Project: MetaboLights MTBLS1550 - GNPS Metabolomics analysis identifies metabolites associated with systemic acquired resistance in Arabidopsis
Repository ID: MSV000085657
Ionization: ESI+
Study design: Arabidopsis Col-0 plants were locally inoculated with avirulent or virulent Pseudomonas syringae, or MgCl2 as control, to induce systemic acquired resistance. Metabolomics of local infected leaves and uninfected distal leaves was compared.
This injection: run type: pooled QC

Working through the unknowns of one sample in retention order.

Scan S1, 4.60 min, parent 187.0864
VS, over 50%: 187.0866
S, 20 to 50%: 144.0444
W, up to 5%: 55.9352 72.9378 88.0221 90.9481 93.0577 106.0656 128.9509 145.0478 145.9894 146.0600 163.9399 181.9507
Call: Ion C11H11N2O+, likely [M+H]+ of C11H10N2O; structure open. Likely class: Indoles and derivatives. Confidence 0.73.
Candidates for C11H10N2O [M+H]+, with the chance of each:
2-(2-benzofuranyl)-4,5-dihydro-1H-imidazole, c1ccc2oc(C3=NCCN3)cc2c1, p=0.07
3,10-dihydro-2H-imidazo[1,2-b]isoquinolin-5-one, O=C1c2ccccc2CC2=NCCN12, p=0.03
none of these, p=0.90
Peak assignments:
m/z 106.0656 C7H8N+ loss of C4H3NO
m/z 144.0444 C9H6NO+ loss of C2H5N
m/z 146.0600 C9H8NO+ loss of C2H3N
m/z 187.0866 C11H11N2O+ (precursor)

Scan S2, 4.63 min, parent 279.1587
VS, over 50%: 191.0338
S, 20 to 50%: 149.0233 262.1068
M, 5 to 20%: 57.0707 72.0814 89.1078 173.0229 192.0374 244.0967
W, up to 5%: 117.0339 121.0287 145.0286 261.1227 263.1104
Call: Ion C16H23O4+, likely [M+H]+ of C16H22O4; structure open. Much of the strong signal is not assigned to this ion.

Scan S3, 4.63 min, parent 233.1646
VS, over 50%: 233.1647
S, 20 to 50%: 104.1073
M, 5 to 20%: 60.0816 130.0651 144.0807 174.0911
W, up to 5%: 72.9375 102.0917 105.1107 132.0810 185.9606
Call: Best ion formula, uncertain: C14H21N2O+. Confidence 0.85.
Peak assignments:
m/z 60.0816 C3H10N+ loss of C11H11NO
m/z 102.0917 C5H12NO+ loss of C9H9N
m/z 104.1073 C5H14NO+ loss of C9H7N
m/z 130.0651 C9H8N+ loss of C5H13NO
m/z 132.0810 C9H10N+ loss of C5H11NO
m/z 144.0807 C10H10N+ loss of C4H11NO
m/z 174.0911 C11H12NO+ loss of C3H9N
m/z 233.1647 C14H21N2O+ (precursor)

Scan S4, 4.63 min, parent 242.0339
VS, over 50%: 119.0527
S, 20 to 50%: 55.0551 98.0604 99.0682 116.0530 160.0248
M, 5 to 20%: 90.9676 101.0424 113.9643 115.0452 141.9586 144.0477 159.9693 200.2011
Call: Likely inorganic or metal-containing ion. A better scan would help confirm this. Confidence 0.68.

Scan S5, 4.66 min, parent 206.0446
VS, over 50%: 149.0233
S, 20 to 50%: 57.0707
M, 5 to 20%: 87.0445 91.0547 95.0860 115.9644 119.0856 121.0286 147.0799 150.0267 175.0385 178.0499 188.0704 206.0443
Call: Ion C10H8NO4+, likely [M+H]+ of C10H7NO4; structure open. Confidence 0.72.
Peak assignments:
m/z 91.0547 C7H7+ loss of C3HNO4
m/z 121.0286 C7H5O2+ loss of C3H3NO2
m/z 149.0233 C8H5O3+ loss of C2H3NO
m/z 178.0499 C9H8NO3+ loss of CO
m/z 206.0443 C10H8NO4+ (precursor)

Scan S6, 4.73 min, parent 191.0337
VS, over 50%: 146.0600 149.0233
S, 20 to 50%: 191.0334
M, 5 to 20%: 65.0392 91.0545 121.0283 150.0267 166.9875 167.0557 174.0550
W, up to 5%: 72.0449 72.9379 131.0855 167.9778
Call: Ion C10H7O4+, likely [M+H]+ of C10H6O4; structure open.

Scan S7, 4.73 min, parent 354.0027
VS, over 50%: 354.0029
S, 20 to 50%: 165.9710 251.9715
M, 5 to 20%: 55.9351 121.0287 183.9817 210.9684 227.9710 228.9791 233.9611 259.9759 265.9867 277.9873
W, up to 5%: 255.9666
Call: Likely inorganic or metal-containing ion. Confidence 0.80.

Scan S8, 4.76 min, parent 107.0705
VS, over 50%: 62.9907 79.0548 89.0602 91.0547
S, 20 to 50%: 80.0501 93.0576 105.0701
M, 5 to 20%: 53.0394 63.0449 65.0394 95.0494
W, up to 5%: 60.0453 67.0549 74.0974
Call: The ion is C4H11O3+. Much of the strong signal is not assigned to this ion.
